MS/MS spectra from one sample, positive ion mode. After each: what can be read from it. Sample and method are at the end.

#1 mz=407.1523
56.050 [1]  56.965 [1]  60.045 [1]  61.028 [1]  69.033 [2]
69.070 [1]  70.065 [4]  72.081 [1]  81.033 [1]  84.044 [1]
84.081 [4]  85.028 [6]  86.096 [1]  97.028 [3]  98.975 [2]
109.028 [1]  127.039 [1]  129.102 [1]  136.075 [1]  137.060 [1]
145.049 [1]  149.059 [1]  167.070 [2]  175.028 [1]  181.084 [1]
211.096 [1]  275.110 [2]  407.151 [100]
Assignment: Candidate ion formulas, none certain: C21H25ClFN2O3+ (97% of fragment height). Neutral losses: C5H8O4 to 275.110. Fragments with one fitting formula: 145.049 C6H9O4+, 137.060 C8H9O2+, 136.075 C8H10NO+, 129.102 C6H13N2O+, 127.039 C6H7O3+, 109.028 C6H5O2+, 97.028 C5H5O2+, 86.096 C5H12N+, 85.028 C4H5O2+, 84.081 C5H10N+, 84.044 C4H6NO+, 81.033 C5H5O+, 72.081 C4H10N+, 70.065 C4H8N+, 69.070 C5H9+, 69.033 C4H5O+, 61.028 C2H5O2+, 60.045 C2H6NO+, 56.050 C3H6N+. Possible markers: 84.081 (lysine or pipecolate immonium), 84.044 (glutamate or glutamine fragment), 70.065 (proline immonium). Energy setting: 27.5.

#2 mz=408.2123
67.054 [6](C5H7+)  69.070 [5](C5H9+)  70.065 [10](C4H8N+)  81.070 [6](C6H9+)  84.044 [52](C4H6NO+)
84.081 [8](C5H10N+)  85.028 [5](C4H5O2+)  86.096 [92](C5H12N+)  91.054 [5](C7H7+)  93.070 [7](C7H9+)
95.085 [9](C7H11+)  102.055 [22](C4H8NO2+)  105.070 [5](C8H9+)  107.085 [5](C8H11+)  109.101 [6](C8H13+)
119.085 [7](C9H11+)  120.081 [100](C8H10N+)  129.065 [5](C5H9N2O2+)  132.102 [7](C6H14NO2+)  133.101 [5](C10H13+)
166.086 [22](C9H12NO2+)  186.091 [7](C12H12NO+)  193.159 [5](C13H21O+)  197.128 [11](C10H17N2O2+)  211.169 [8](C13H23O2+)
215.139 [20](C10H19N2O3+)  231.112 [6](C13H15N2O2+)  243.133 [7](C11H19N2O4+)
Assignment: Tentatively Glu-Ile-Phe, CCC(C)C(NC(=O)C(N)CCC(=O)O)C(=O)NC(Cc1ccccc1)C(=O)O or a related isomer (C20H29N3O6, [M+H]+). Likely class: Polypeptides. Confidence 0.52. Energy setting: 27.5.
Chance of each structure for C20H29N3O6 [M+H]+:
  Glu-Phe-Ile, CCC(C)C(NC(=O)C(Cc1ccccc1)NC(=O)C(N)CCC(=O)O)C(=O)O, p=0.10
  Glu-Ile-Phe, CCC(C)C(NC(=O)C(N)CCC(=O)O)C(=O)NC(Cc1ccccc1)C(=O)O, p=0.07
  other, p=0.83

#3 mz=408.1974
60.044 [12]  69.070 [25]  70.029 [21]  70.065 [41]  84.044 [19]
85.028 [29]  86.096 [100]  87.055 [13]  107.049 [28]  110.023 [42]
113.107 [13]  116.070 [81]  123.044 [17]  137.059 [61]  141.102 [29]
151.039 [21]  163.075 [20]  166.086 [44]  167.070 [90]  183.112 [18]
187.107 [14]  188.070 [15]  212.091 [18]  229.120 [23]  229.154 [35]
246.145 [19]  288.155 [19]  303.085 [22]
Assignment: Candidate ion formulas, none certain: C16H30N3O9+ (96% of fragment height). Neutral losses: C6H10O5 to 246.145. Fragments with one fitting formula: 141.102 C7H13N2O+, 123.044 C7H7O2+, 116.070 C5H10NO2+, 113.107 C6H13N2+, 110.023 C5H4NO2+, 107.049 C7H7O+, 87.055 C3H7N2O+, 86.096 C5H12N+, 85.028 C4H5O2+, 84.044 C4H6NO+, 70.065 C4H8N+, 70.029 C3H4NO+, 69.070 C5H9+, 60.044 C2H6NO+. Possible markers: 86.096 (leucine or isoleucine immonium), 84.044 (glutamate or glutamine fragment), 70.065 (proline immonium). Energy setting: 27.5.

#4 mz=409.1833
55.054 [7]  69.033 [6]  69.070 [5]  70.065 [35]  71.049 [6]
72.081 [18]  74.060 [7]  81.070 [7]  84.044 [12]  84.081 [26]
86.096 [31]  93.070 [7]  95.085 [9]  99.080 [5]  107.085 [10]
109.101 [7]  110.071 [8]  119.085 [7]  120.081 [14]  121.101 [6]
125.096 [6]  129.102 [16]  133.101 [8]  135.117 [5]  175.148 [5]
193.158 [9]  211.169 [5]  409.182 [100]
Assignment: Candidate ion formulas, none certain: C17H25N6O6+ (100% of fragment height). Fragments with one fitting formula: 135.117 C10H15+, 133.101 C10H13+, 129.102 C6H13N2O+, 125.096 C8H13O+, 121.101 C9H13+, 120.081 C8H10N+, 119.085 C9H11+, 110.071 C5H8N3+, 109.101 C8H13+, 107.085 C8H11+, 99.080 C6H11O+, 95.085 C7H11+, 93.070 C7H9+, 86.096 C5H12N+, 84.081 C5H10N+, 84.044 C4H6NO+, 81.070 C6H9+, 74.060 C3H8NO+, 72.081 C4H10N+, 71.049 C4H7O+, 70.065 C4H8N+, 69.070 C5H9+, 69.033 C4H5O+, 55.054 C4H7+. Possible markers: 120.081 (phenylalanine immonium), 110.071 (histidine immonium), 86.096 (leucine or isoleucine immonium). Energy setting: 27.5.

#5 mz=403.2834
55.054 [13](C4H7+)  67.054 [37](C5H7+)  67.998 [5]  69.070 [28](C5H9+)  79.054 [14](C6H7+)
81.070 [57](C6H9+)  83.085 [8](C6H11+)  86.096 [6]  93.070 [54](C7H9+)  95.085 [75](C7H11+)
96.980 [5]  105.069 [9](C8H9+)  107.086 [42](C8H11+)  109.101 [56](C8H13+)  119.085 [8](C9H11+)
121.101 [35](C9H13+)  123.116 [13](C9H15+)  129.018 [8](C5H5O4+)  131.825 [6]  135.117 [23](C10H15+)
149.132 [9](C11H17+)  165.091 [8](C10H13O2+)  306.063 [6]  325.707 [7]  385.271 [6](C23H38NaO3+)
403.282 [100](C23H40NaO4+ (precursor))
Assignment: Tentative composition C23H40NaO4+. Confidence 0.80. Energy setting: 27.5.

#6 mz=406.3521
57.070 [14](C4H9+)  58.065 [5](C3H8N+)  70.065 [44](C4H8N+)  71.085 [5](C5H11+)  72.081 [6](C4H10N+)
84.081 [7](C5H10N+)  86.096 [8](C5H12N+)  88.076 [4](C4H10NO+)  89.059 [2]  114.091 [5](C6H12NO+)
132.102 [15](C6H14NO2+)  137.060 [6](C8H9O2+)  146.117 [14](C7H16NO2+)  176.128 [4](C8H18NO3+)  190.144 [2]
212.237 [5](C14H30N+)  238.253 [2]  256.262 [2]  300.289 [68](C18H38NO2+)  344.315 [30](C20H42NO3+)
406.352 [100](C22H48NO5+ (precursor))
Assignment: Tentatively CCCCCCCCCCCCN(CCOCCO)CCOCCOCCO or a related isomer (C22H47NO5, [M+H]+). Likely class: Organonitrogen compounds. Confidence 0.69. Energy setting: 27.5.
Chance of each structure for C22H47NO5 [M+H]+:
  CCCCCCCCCCCCN(CCOCCO)CCOCCOCCO, p=0.69
  CCCCCCCCCCCCN(CCO)CCOCCOCCOCCO, p=0.03
  other, p=0.28

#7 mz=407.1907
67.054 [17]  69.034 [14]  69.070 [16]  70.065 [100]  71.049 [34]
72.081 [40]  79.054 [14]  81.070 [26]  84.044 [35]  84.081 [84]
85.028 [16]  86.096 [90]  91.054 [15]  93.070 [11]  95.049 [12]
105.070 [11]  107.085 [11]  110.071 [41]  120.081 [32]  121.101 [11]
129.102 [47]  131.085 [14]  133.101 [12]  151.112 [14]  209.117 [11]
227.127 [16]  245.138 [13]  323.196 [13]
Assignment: Neutral losses: C6H10O5 to 245.138, C6H12O6 to 227.127. Fragments with one fitting formula: 151.112 C10H15O+, 133.101 C10H13+, 131.085 C10H11+, 129.102 C6H13N2O+, 121.101 C9H13+, 120.081 C8H10N+, 110.071 C5H8N3+, 107.085 C8H11+, 105.070 C8H9+, 95.049 C6H7O+, 93.070 C7H9+, 91.054 C7H7+, 86.096 C5H12N+, 85.028 C4H5O2+, 84.081 C5H10N+, 84.044 C4H6NO+, 81.070 C6H9+, 79.054 C6H7+, 72.081 C4H10N+, 71.049 C4H7O+, 70.065 C4H8N+, 69.070 C5H9+, 69.034 C4H5O+, 67.054 C5H7+. Possible markers: 120.081 (phenylalanine immonium), 110.071 (histidine immonium), 86.096 (leucine or isoleucine immonium). Energy setting: 27.5.

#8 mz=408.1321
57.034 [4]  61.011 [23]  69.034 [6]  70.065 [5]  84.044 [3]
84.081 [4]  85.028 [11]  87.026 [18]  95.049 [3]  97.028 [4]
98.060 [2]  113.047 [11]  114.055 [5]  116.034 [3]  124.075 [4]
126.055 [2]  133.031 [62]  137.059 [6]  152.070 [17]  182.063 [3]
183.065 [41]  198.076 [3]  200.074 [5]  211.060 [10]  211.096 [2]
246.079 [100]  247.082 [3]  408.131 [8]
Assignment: Candidate ion formulas, none certain: C16H26NO9S+ (97% of fragment height). Assuming C16H26NO9S+: fragment formulas: 246.079 C10H16NO4S+, 211.060 C10H11O5+, 200.074 C9H14NO2S+, 183.065 C9H11O4+, 152.070 C8H10NO2+, 137.059 C8H9O2+, 133.031 C5H9O2S+, 97.028 C5H5O2+, 87.026 C4H7S+, 85.028 C4H5O2+, 69.034 C4H5O+, 61.011 C2H5S+. Neutral losses: C6H10O5 to 246.079. Energy setting: 27.5.

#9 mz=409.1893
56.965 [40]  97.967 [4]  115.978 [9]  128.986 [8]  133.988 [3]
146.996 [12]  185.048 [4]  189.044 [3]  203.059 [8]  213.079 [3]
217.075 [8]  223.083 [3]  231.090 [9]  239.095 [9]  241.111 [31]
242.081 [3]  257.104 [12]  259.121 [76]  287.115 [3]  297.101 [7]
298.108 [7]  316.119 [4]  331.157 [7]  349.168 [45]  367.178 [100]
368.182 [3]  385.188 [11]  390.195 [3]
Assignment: Reads as metal adduct ion. Confidence 0.61. Energy setting: 27.5.

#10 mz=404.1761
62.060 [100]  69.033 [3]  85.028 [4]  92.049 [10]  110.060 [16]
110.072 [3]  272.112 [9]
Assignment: Candidate ion formulas, none certain: C14H30NO12+ (90% of fragment height). Fragments with one fitting formula: 110.060 C6H8NO+, 92.049 C6H6N+, 62.060 C2H8NO+. Energy setting: 27.5.

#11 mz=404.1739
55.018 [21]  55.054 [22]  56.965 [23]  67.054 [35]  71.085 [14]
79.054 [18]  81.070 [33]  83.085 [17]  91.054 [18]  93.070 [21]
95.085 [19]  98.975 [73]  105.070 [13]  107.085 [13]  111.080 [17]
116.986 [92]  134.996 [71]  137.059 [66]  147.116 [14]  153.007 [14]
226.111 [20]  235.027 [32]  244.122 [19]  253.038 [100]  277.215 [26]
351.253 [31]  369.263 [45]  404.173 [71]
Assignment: Fragments with one fitting formula: 147.116 C11H15+, 111.080 C7H11O+, 107.085 C8H11+, 105.070 C8H9+, 95.085 C7H11+, 93.070 C7H9+, 91.054 C7H7+, 83.085 C6H11+, 81.070 C6H9+, 79.054 C6H7+, 71.085 C5H11+, 67.054 C5H7+, 55.054 C4H7+, 55.018 C3H3O+. Possible markers: 91.054 (benzyl or tropylium). Energy setting: 27.5.

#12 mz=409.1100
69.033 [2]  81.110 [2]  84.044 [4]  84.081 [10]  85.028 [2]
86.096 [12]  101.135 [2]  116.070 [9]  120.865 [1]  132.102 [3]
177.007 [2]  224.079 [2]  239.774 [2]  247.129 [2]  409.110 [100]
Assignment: Fragments with one fitting formula: 132.102 C6H14NO2+, 116.070 C5H10NO2+, 86.096 C5H12N+, 85.028 C4H5O2+, 84.081 C5H10N+, 84.044 C4H6NO+, 69.033 C4H5O+. Possible markers: 86.096 (leucine or isoleucine immonium), 84.081 (lysine or pipecolate immonium), 84.044 (glutamate or glutamine fragment). Energy setting: 27.5.

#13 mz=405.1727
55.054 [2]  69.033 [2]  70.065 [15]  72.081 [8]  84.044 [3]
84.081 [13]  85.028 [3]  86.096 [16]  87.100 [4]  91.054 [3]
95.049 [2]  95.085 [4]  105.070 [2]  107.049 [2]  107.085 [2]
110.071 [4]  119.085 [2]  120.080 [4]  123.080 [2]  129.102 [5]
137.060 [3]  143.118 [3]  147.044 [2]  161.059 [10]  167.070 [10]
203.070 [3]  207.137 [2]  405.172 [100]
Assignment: Candidate ion formulas, none certain: C14H25N6O8+ (96% of fragment height). Fragments with one fitting formula: 143.118 C7H15N2O+, 129.102 C6H13N2O+, 123.080 C8H11O+, 120.080 C8H10N+, 119.085 C9H11+, 110.071 C5H8N3+, 107.085 C8H11+, 107.049 C7H7O+, 105.070 C8H9+, 95.085 C7H11+, 95.049 C6H7O+, 91.054 C7H7+, 86.096 C5H12N+, 85.028 C4H5O2+, 84.081 C5H10N+, 84.044 C4H6NO+, 72.081 C4H10N+, 70.065 C4H8N+, 69.033 C4H5O+, 55.054 C4H7+. Possible markers: 120.080 (phenylalanine immonium), 110.071 (histidine immonium), 91.054 (benzyl or tropylium). Energy setting: 27.5.

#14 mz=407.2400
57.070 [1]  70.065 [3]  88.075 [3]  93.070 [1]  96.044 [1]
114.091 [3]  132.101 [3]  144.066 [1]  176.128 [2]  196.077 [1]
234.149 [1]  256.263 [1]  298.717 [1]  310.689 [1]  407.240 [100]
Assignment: Fragments with one fitting formula: 144.066 C6H10NO3+, 114.091 C6H12NO+, 96.044 C5H6NO+, 93.070 C7H9+, 88.075 C4H10NO+, 70.065 C4H8N+, 57.070 C4H9+. Possible markers: 70.065 (proline immonium). Energy setting: 27.5.

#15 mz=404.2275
70.065 [25]  71.049 [24](C4H7O+)  72.081 [21]  81.070 [30](C6H9+)  84.081 [19]
85.028 [18](C4H5O2+)  86.096 [18]  91.054 [17](C7H7+)  93.070 [21](C7H9+)  95.085 [19](C7H11+)
97.065 [15](C6H9O+)  105.070 [38](C8H9+)  107.085 [38](C8H11+)  111.080 [20](C7H11O+)  119.085 [40](C9H11+)
121.101 [22](C9H13+)  123.080 [16](C8H11O+)  133.101 [18](C10H13+)  135.080 [23](C9H11O+)  135.117 [18](C10H15+)
147.117 [37](C11H15+)  149.095 [16](C10H13O+)  165.127 [16](C11H17O+)  167.106 [29](C10H15O2+)  177.127 [15](C12H17O+)
195.138 [18](C12H19O2+)  207.138 [29](C13H19O2+)  225.148 [100](C13H21O3+)
Assignment: Tentative composition C19H34NO8+. Confidence 0.82. Energy setting: 27.5.

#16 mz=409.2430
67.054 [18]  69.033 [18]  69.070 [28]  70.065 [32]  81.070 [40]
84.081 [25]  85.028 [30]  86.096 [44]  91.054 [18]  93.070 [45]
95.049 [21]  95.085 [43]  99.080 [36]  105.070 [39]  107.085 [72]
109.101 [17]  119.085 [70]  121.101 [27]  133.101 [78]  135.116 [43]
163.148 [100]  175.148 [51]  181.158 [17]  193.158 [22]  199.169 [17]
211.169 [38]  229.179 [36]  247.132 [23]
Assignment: Neutral losses: C6H12O6 to 229.179. Fragments with one fitting formula: 163.148 C12H19+, 135.116 C10H15+, 133.101 C10H13+, 121.101 C9H13+, 119.085 C9H11+, 109.101 C8H13+, 107.085 C8H11+, 105.070 C8H9+, 99.080 C6H11O+, 95.085 C7H11+, 95.049 C6H7O+, 93.070 C7H9+, 91.054 C7H7+, 86.096 C5H12N+, 85.028 C4H5O2+, 84.081 C5H10N+, 81.070 C6H9+, 70.065 C4H8N+, 69.070 C5H9+, 69.033 C4H5O+, 67.054 C5H7+. Possible markers: 91.054 (benzyl or tropylium), 86.096 (leucine or isoleucine immonium), 84.081 (lysine or pipecolate immonium). Energy setting: 27.5.

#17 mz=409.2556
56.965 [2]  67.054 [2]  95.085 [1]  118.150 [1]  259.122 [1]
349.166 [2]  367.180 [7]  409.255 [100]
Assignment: Fragments with one fitting formula: 95.085 C7H11+, 67.054 C5H7+. Energy setting: 27.5.

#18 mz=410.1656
61.028 [10](C2H5O2+)  69.033 [38](C4H5O+)  72.081 [12](C4H10N+)  81.033 [9](C5H5O+)  84.044 [22](C4H6NO+)
85.028 [55](C4H5O2+)  86.096 [14](C5H12N+)  88.039 [9](C3H6NO2+)  91.054 [12](C7H7+)  97.028 [35](C5H5O2+)
98.060 [20](C5H8NO+)  120.080 [54](C8H10N+)  122.060 [11](C7H8NO+)  127.039 [12](C6H7O3+)  130.065 [13](C9H8N+)
136.075 [19](C8H10NO+)  137.059 [10](C8H9O2+)  139.039 [16](C7H7O3+)  140.070 [30](C7H10NO2+)  151.039 [100](C8H7O3+)
152.071 [21](C8H10NO2+)  155.016 [11]  158.081 [10](C7H12NO3+)  182.081 [9](C9H12NO3+)  194.081 [14](C10H12NO3+)
235.107 [15]  248.112 [99](C10H18NO6+)  410.165 [23](C16H28NO11+ (precursor))
Assignment: Tentative composition C16H28NO11+. Confidence 0.78. Energy setting: 27.5.

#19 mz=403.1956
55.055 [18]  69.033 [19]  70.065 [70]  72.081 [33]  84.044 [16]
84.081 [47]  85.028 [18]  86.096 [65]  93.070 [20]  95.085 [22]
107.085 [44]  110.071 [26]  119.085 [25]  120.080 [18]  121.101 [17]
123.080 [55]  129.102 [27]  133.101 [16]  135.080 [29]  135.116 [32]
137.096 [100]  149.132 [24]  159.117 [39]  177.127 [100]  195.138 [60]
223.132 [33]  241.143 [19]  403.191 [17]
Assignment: Neutral losses: C6H10O5 to 241.143, C6H12O6 to 223.132. Fragments with one fitting formula: 159.117 C12H15+, 149.132 C11H17+, 137.096 C9H13O+, 135.116 C10H15+, 135.080 C9H11O+, 133.101 C10H13+, 129.102 C6H13N2O+, 123.080 C8H11O+, 121.101 C9H13+, 120.080 C8H10N+, 119.085 C9H11+, 110.071 C5H8N3+, 107.085 C8H11+, 95.085 C7H11+, 93.070 C7H9+, 86.096 C5H12N+, 85.028 C4H5O2+, 84.081 C5H10N+, 84.044 C4H6NO+, 72.081 C4H10N+, 70.065 C4H8N+, 69.033 C4H5O+, 55.055 C4H7+. Possible markers: 120.080 (phenylalanine immonium), 110.071 (histidine immonium), 86.096 (leucine or isoleucine immonium). Energy setting: 27.5.

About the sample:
Species named by the depositors: Manihot esculenta
Mass spectrometer: Q Exactive
Project: Reference metabolome of Manihot esculenta, several tissues, redundant spectra removed
